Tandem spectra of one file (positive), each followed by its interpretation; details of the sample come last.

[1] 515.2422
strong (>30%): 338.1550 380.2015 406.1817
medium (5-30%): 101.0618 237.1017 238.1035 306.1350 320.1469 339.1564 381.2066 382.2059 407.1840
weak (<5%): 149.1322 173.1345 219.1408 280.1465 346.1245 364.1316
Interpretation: Ion C31H32FN2O4+, likely [M+H]+ of C31H31FN2O4; structure open. Elutes at 362 s.
Annotated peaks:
346.1245 = C22H17FNO2+
238.1035 = C16H13FN+
173.1345 = C10H18FO+
Candidates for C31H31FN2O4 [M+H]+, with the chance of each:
CC(C)c1c(C(=O)Nc2ccc(O)cc2)c(-c2ccccc2)c(-c2ccc(F)cc2)n1CCCCC(=O)O (in silico) (0.16)
other (0.84)

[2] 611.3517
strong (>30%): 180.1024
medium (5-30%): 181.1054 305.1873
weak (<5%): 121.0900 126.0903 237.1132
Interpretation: Best ion formula, uncertain: C33H47N4O7+. Elutes at 296 s.
Annotated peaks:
180.1024 = C10H14NO2+

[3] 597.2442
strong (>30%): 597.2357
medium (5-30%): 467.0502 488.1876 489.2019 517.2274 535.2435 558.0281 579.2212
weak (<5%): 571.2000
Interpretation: Tentatively ortho-Hydroxyatorvastatin, CC(C)c1c(C(=O)Nc2ccccc2O)c(-c2ccccc2)c(-c2ccc(F)cc2)n1CCC(O)CC(O)CC(=O)O (C33H35FN2O6, [M+Na]+). This ion alone may not settle the call. Elutes at 360 s.
Annotated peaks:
597.2357 = precursor
579.2212 = C33H33FN2NaO5+ loss of H2O

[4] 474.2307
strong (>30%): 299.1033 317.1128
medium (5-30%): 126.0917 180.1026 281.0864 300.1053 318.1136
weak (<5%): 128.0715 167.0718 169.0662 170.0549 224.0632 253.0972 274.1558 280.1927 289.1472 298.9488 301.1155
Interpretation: Best ion formula, uncertain: C24H32N3O7+. Elutes at 233 s.
Annotated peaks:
317.1128 = C16H17N2O5+
280.1927 = C16H26NO3+
253.0972 = C15H13N2O2+
180.1026 = C10H14NO2+
170.0549 = C6H8N3O3+
169.0662 = C12H9O+
167.0718 = C9H11O3+
128.0715 = C6H10NO2+
126.0917 = C7H12NO+

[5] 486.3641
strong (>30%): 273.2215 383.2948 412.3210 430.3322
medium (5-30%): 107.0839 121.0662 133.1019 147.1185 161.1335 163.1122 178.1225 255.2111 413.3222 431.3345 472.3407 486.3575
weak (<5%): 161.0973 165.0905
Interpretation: Best ion formula, uncertain: C30H48NO4+. Elutes at 295 s.
Annotated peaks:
486.3575 = precursor
472.3407 = C29H46NO4+ loss of CH2
430.3322 = C27H44NO3+ loss of C3H4O
412.3210 = C27H42NO2+ loss of C3H6O2
383.2948 = C26H39O2+
273.2215 = C19H29O+
255.2111 = C19H27+
178.1225 = C11H16NO+
165.0905 = C10H13O2+
163.1122 = C11H15O+
161.1335 = C12H17+
161.0973 = C11H13O+
147.1185 = C11H15+
133.1019 = C10H13+
121.0662 = C8H9O+
107.0839 = C8H11+
Candidates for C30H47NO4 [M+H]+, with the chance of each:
CC(=O)OC1CCC2(C)C(CCC3C2CCC2(C)C3CC3OC4(CCC(C)CN4C=O)C(C)C32)C1 (0.11)
CCC(=O)OC1CCC2(C)C(CCC3C2CCC2(C)C3CC3OC4(NCC(C)CC4=O)C(C)C32)C1 (in silico) (0.04)
other (0.85)

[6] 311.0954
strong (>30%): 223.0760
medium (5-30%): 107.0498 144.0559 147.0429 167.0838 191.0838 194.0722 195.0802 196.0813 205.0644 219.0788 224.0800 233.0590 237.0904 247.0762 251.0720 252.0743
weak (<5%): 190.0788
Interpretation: Probably not a sample metabolite as such: calcium adduct ion, CaC17H19O3+. Elutes at 242 s.

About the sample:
Species: Homo sapiens
Instrument: maXis
Material: feces
Clinical group: ulcerative colitis
Dataset: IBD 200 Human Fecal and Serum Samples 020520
Tags: human, fecal, IBD
